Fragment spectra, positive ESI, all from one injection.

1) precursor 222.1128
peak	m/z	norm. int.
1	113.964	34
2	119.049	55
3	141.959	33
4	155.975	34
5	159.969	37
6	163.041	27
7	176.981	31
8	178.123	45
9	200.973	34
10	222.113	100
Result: Best ion formula, uncertain: C12H16NO3+. Much of the strong signal is not assigned to this ion. tR 2.2 min.

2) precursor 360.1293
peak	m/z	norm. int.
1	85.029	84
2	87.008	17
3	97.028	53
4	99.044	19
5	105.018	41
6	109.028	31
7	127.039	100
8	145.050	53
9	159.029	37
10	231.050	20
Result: [M+NH4]+ of C15H18O9; probably O=C(O)CC(=O)OCC1OC(Oc2ccccc2)C(O)C(O)C1O or a near isomer. tR 2.2 min.
Peak formulas, by exact mass: 85.029 = C4H5O2+; 87.008 = C3H3O3+; 97.028 = C5H5O2+; 99.044 = C5H7O2+; 105.018 = C3H5O4+; 109.028 = C6H5O2+; 127.039 = C6H7O3+; 145.050 = C6H9O4+; 159.029 = C6H7O5+; 231.050 = C9H11O7+
Chance of each structure for C15H18O9 [M+NH4]+: O=C(O)CC(=O)OCC1OC(Oc2ccccc2)C(O)C(O)C1O: 72%; other: 28%

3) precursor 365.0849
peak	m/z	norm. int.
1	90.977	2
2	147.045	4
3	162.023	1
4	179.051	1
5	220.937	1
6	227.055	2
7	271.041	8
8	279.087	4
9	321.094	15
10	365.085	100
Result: Tentatively O=C(O)CC(=O)OCC1OC(Oc2ccccc2)C(O)C(O)C1O or a related isomer (C15H18O9, [M+Na]+). tR 2.2 min.
Peak formulas, by exact mass: 227.055 = C10H11O6+; 271.041 = C9H12NaO8+ (C6H6O lost); 279.087 = C14H15O6+ (CH3NaO3 lost); 321.094 = C14H18NaO7+ (CO2 lost); 365.085 = precursor
Chance of each structure for C15H18O9 [M+Na]+: O=C(O)CC(=O)OCC1OC(Oc2ccccc2)C(O)C(O)C1O: 50%; other: 50%

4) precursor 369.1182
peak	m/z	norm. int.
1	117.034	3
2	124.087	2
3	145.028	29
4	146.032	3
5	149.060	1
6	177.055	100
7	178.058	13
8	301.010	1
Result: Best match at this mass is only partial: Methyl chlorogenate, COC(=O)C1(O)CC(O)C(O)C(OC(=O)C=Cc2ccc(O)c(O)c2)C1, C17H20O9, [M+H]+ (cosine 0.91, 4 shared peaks). tR 2.2 min.

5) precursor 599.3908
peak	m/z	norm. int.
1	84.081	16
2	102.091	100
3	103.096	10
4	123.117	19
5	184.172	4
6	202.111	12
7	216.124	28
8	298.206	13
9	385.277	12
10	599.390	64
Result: Low-mass fragments fit 123.117 C9H15+, 84.081 C5H10N+. Often a marker: 84.081 (lysine or pipecolate immonium); isomers are possible. tR 2.2 min.

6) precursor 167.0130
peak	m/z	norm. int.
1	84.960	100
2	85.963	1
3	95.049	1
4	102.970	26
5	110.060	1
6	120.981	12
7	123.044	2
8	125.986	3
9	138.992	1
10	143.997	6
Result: Probably not a sample metabolite as such: calcium adduct ion, CaC5H7N2O2+. tR 2.2 min.

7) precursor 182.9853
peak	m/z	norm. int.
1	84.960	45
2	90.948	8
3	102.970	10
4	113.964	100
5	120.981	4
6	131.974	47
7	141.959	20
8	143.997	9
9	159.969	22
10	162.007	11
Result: Likely inorganic or metal-containing ion. tR 2.2 min.

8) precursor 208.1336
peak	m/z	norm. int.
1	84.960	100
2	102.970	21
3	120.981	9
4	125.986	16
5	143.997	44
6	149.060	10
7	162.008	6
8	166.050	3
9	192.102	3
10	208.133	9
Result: Best ion formula, uncertain: C12H18NO2+. Much of the strong signal is not assigned to this ion. tR 2.2 min.

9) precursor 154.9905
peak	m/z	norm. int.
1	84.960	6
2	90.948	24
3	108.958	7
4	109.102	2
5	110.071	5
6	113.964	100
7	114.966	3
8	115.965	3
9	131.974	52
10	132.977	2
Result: Likely inorganic or metal-containing ion. tR 2.2 min.

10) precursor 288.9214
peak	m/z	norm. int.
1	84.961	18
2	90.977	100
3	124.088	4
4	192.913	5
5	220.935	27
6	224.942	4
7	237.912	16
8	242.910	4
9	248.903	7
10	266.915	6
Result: Likely inorganic or metal-containing ion. tR 2.3 min.

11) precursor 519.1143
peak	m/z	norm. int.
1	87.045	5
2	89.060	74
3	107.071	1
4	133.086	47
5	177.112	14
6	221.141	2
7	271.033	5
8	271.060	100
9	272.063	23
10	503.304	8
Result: Tentatively O=C(O)CC(=O)OCC1OC(Oc2cc(O)c3c(=O)cc(-c4ccc(O)cc4)oc3c2)C(O)C(O)C1O or a related isomer (C24H22O13, [M+H]+). tR 2.3 min.
Peak formulas, by exact mass: 87.045 = C4H7O2+; 89.060 = C4H9O2+; 133.086 = C6H13O3+; 271.060 = C15H11O5+
Chance of each structure: O=C(O)CC(=O)OCC1OC(Oc2cc(O)c3c(=O)cc(-c4ccc(O)cc4)oc3c2)C(O)C(O)C1O as [M+H]+: 7%; Pelargonidin 3-O-(6-O-malonyl-glucoside), O=C(O)CC(=O)OCC1OC(Oc2cc3c(O)cc(O)cc3[o+]c2-c2ccc(O)cc2)C(O)C(O)C1O as [M]+: 6%; other: 87%

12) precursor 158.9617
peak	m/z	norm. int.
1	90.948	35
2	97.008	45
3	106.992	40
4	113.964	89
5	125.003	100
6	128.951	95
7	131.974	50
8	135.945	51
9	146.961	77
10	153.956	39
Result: Likely inorganic or metal-containing ion. tR 2.3 min.

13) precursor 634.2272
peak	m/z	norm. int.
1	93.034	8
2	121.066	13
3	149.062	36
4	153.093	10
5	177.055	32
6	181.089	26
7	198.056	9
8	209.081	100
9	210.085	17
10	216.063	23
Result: Low-mass fragments fit 121.066 C8H9O+, 93.034 C6H5O+. tR 2.3 min.

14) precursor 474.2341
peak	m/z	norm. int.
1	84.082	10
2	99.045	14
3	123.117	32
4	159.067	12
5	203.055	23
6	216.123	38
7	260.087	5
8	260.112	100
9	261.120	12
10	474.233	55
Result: Best ion formula, uncertain: C22H36NO10+. tR 2.3 min.
Peak formulas, by exact mass: 84.082 = C5H10N+; 123.117 = C9H15+; 159.067 = C10H9NO+•; 203.055 = C8H11O6+; 216.123 = C10H18NO4+; 260.112 = C11H18NO6+; 474.233 = precursor

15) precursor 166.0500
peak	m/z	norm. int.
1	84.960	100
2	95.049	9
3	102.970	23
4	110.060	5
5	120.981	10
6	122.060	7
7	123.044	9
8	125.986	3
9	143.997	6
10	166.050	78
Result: The ion is C8H8NO3+. May be an in-source fragment. Much of the strong signal is not assigned to this ion. tR 2.3 min.

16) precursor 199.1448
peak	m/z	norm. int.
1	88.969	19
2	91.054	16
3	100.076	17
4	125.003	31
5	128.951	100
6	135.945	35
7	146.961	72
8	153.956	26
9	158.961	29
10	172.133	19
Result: Best ion formula, uncertain: C10H19N2O2+. This spectrum alone may not be enough to confirm it. Much of the strong signal is not assigned to this ion. tR 2.3 min.

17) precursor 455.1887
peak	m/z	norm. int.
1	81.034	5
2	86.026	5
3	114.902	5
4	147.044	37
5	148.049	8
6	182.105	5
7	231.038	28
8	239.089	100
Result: [2M+Na]+ of C10H16O5, probably Lactone G (AA-DEG), O=C1CCCCC(=O)OCCOCCO1. This ion alone may not settle the call. tR 2.3 min.
Peak formulas, by exact mass: 81.034 = C5H5O+; 147.044 = C9H7O2+; 239.089 = C10H16NaO5+

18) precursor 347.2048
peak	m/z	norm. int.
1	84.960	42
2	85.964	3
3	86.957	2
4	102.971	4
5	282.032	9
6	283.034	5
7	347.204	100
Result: The ion is C15H32NaO7+. This ion alone may not settle the call. tR 2.3 min.

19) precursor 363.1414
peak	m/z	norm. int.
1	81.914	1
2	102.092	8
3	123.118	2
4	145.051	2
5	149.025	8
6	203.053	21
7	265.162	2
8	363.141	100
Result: C17H24NaO7+; most likely C17H24O7 as [M+Na]+. No structure assigned. tR 2.3 min.
Peak formulas, by exact mass: 203.053 = C6H12NaO6+; 363.141 = precursor

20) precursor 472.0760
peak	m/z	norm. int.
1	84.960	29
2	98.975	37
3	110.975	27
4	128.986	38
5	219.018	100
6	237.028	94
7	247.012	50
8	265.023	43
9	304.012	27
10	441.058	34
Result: Likely metal adduct ion. tR 2.4 min.

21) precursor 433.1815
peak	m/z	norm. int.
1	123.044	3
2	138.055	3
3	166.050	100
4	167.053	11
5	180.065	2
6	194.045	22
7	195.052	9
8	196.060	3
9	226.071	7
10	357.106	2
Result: C18H29N2O10+; most likely C18H25NO10 as [M+NH4]+. No structure assigned. tR 2.4 min.
Peak formulas, by exact mass: 166.050 = C8H8NO3+; 194.045 = C9H8NO4+; 226.071 = C10H12NO5+

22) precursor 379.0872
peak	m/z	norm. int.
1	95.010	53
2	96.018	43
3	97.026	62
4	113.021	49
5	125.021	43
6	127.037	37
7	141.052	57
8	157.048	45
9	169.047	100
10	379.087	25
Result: Low-mass fragments fit 96.018 C3H2N3O+. tR 2.4 min.

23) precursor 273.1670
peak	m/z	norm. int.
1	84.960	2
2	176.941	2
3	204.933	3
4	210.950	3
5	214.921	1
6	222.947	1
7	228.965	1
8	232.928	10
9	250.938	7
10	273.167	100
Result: Likely inorganic or metal-containing ion. tR 2.4 min.

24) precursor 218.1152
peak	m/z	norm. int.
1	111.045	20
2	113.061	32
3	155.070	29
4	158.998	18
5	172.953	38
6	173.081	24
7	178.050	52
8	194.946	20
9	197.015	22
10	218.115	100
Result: Best ion formula, uncertain: C11H17NNaO2+. A better scan would help confirm this. tR 2.4 min.

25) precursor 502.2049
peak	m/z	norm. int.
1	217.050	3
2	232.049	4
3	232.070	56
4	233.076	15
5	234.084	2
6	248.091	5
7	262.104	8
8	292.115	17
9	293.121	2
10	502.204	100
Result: C24H33NNaO9+; most likely C24H33NO9 as [M+Na]+. No structure assigned. tR 2.4 min.
Peak formulas, by exact mass: 217.050 = C12H9O4+; 232.070 = C11H13NaO4+•; 248.091 = C13H14NO4+; 262.104 = C12H17NNaO4+; 292.115 = C13H19NNaO5+; 502.204 = precursor
Chance of each structure for C24H33NO9 [M+Na]+: COc1cc(C(NCCO)C(CO)Oc2c(OC)cc(C=CCO)cc2OC)cc(OC)c1O (in silico): 20%; other: 80%

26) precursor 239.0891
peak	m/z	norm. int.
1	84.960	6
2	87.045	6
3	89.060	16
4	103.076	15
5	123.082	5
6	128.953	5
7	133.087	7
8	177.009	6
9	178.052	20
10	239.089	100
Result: The ion is C10H16NaO5+. This ion alone may not settle the call. tR 2.4 min.

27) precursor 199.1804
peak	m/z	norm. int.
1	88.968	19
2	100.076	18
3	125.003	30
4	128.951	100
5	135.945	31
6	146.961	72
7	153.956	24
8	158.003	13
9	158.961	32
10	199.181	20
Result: Best ion formula, uncertain: C11H23N2O+. This spectrum alone may not be enough to confirm it. Much of the strong signal is not assigned to this ion. tR 2.4 min.

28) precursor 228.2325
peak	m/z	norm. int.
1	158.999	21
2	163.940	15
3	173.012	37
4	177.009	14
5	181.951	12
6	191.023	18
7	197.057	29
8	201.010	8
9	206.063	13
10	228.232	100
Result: Likely inorganic or metal-containing ion. A better scan would help confirm this. tR 2.5 min.

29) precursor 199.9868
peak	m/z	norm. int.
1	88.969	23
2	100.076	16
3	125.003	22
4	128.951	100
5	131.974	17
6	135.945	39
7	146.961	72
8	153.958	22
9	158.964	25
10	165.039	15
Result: Likely inorganic or metal-containing ion. tR 2.5 min.

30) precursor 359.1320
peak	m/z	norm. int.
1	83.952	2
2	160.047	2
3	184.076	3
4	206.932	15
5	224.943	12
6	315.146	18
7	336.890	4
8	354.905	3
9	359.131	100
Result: The ion is C14H24NaO9+. A better scan would help confirm this. tR 2.5 min.

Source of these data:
Organism: Zea mays with Bacillus subtilis
Mass spectrometer: Q-Exactive
Preparation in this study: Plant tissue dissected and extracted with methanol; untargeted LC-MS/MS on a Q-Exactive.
Material: corn plant tissue
Treatment: Bacillus subtilis inoculation
Extract: methanol
Title: Corn-Bacillus Interaction V
Repository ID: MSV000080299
